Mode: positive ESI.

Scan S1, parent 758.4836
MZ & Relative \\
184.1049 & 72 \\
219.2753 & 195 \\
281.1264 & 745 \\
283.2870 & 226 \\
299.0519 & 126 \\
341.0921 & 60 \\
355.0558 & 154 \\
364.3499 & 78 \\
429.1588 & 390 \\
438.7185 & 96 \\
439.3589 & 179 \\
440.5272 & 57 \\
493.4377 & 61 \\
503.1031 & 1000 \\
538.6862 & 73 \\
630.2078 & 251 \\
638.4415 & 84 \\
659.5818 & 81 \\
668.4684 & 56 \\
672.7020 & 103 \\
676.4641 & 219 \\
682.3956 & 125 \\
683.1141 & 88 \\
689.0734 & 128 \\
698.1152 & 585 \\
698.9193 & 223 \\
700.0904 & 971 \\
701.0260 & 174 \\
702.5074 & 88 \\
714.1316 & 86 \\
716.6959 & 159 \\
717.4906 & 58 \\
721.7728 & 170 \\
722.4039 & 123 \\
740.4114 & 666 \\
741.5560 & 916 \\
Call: Ion formula probably C44H64N5O6+. This ion alone may not settle the call. It comes off at 10.5 min.

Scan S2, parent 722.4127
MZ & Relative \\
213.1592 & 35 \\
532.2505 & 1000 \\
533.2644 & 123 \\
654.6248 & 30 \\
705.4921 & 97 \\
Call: Ion formula probably C42H57N3NaO6+. This scan alone may not settle the call. It comes off at 10.5 min.

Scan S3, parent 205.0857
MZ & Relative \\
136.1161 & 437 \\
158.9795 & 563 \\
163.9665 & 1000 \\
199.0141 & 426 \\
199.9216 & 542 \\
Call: Ion formula probably C12H13O3+. This scan alone may not settle the call. It comes off at 10.6 min.

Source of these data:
Organism: Homo sapiens
MS platform: LTQ Velos ETD
Material: blood plasma
Method: LC-MS/MS lipidomics positive mode
Clinical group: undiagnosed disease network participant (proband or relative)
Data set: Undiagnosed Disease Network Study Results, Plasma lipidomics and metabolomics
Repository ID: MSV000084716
